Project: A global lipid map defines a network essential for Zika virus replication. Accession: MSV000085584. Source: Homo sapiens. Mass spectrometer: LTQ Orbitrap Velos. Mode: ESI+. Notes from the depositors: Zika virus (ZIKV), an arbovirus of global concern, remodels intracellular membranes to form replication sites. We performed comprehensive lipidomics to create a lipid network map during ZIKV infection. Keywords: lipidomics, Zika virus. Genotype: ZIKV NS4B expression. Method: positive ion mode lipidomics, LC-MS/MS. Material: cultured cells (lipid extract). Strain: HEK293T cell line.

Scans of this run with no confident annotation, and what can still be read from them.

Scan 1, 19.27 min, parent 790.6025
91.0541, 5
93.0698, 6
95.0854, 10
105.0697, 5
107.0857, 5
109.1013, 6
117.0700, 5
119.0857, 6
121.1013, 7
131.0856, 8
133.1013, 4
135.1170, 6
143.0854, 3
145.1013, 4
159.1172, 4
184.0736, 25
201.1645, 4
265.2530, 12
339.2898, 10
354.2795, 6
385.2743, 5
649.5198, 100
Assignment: Low-mass fragments fit 135.1170 C10H15+, 131.0856 C10H11+, 121.1013 C9H13+, 119.0857 C9H11+, 117.0700 C9H9+, 109.1013 C8H13+, 107.0857 C8H11+, 105.0697 C8H9+, 95.0854 C7H11+, 93.0698 C7H9+, 91.0541 C7H7+. No confident formula. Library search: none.

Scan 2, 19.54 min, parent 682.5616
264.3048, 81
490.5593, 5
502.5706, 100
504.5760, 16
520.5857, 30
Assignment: Reads as inorganic or metal-containing ion. (p = 0.80)

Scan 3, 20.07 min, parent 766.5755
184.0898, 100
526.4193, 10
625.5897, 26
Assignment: Tentative composition C44H81NO7P+. A better scan would help confirm this.

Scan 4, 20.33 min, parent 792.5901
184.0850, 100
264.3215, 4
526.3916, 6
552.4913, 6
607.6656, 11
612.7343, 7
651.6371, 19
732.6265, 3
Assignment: Tentative composition C46H83NO7P+.

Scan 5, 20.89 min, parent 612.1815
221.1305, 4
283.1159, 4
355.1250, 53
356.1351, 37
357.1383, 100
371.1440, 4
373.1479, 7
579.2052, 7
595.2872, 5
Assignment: Reads as siloxane background ion. A better scan would help confirm this. (p = 0.93)

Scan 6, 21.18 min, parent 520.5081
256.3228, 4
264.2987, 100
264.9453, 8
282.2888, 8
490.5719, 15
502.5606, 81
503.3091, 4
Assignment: The ion is C34H66NO2+. A better scan would help confirm this. Much of the strong signal is not assigned to this ion.

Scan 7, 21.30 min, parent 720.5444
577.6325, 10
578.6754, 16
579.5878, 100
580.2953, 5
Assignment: Tentative composition C39H77NO8P+. What was isolated is the M+2 isotope of that ion.

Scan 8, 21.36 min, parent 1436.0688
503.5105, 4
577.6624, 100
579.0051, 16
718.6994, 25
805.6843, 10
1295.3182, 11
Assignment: Tentative composition C78H153N2O16P2+. Another ion of the same compound would help confirm this. Much of the strong signal is not assigned to this ion.

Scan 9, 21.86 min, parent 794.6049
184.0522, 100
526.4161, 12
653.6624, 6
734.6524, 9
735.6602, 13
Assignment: Probably PC 38:3, C46H86NO8P, as [M+H-H2O]+. (p = 0.72)

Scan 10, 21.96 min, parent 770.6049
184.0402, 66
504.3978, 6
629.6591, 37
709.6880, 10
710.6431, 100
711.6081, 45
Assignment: Tentative composition C44H85NO7P+. A better scan would help confirm this. Much of the strong signal is not assigned to this ion.

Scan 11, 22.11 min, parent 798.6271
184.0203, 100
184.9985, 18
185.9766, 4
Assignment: Tentative composition C46H87NO7P+. What was isolated is the M+2 isotope of that ion.

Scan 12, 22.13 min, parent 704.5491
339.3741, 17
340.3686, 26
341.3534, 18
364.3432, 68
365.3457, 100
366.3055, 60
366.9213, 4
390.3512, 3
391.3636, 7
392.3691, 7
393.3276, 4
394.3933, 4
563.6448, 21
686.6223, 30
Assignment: Tentative composition C39H77NO7P+. What was isolated is the M+2 isotope of that ion.

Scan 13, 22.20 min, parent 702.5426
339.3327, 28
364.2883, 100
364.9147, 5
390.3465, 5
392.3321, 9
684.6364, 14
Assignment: Tentative composition C39H77NO7P+. Likely class: Glycerophospholipids. A better scan would help confirm this. (p = 0.79)

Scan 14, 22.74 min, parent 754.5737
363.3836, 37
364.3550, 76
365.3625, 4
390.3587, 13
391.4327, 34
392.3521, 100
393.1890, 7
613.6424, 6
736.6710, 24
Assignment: The ion is C43H81NO7P+. A better scan would help confirm this.

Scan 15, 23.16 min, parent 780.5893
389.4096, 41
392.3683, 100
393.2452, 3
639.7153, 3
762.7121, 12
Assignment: Tentative composition C45H83NO7P+. A better scan would help confirm this.

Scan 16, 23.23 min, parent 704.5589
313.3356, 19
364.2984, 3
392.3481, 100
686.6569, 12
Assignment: Tentative composition C39H79NO7P+. A better scan would help confirm this.

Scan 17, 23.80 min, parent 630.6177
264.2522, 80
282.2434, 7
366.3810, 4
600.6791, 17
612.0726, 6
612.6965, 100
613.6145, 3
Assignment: The ion is C42H80NO2+. A better scan would help confirm this. Much of the strong signal is not assigned to this ion.

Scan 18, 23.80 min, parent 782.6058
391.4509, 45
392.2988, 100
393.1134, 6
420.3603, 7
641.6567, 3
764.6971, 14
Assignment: The ion is C45H85NO7P+. A better scan would help confirm this.

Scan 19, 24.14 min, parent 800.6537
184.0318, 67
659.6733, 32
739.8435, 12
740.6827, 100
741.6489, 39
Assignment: Tentative composition C46H91NO7P+. A better scan would help confirm this.

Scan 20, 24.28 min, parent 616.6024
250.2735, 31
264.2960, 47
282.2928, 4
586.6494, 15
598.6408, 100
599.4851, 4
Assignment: The ion is C41H78NO2+. A better scan would help confirm this. Much of the strong signal is not assigned to this ion.

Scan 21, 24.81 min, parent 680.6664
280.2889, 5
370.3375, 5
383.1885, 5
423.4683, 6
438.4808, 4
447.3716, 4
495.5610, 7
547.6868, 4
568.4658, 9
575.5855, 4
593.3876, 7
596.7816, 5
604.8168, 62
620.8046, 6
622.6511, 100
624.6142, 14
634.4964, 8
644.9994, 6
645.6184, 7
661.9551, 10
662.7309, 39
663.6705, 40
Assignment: Reads as inorganic or metal-containing ion. (p = 0.65)

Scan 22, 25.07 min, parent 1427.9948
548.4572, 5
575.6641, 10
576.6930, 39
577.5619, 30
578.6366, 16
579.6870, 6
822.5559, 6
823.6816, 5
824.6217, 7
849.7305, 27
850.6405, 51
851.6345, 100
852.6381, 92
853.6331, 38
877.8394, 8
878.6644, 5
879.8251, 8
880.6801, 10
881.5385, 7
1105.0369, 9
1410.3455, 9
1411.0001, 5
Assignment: Tentative composition C79H145O17P2+. Another ion of the same compound would help confirm this. Much of the strong signal is not assigned to this ion.
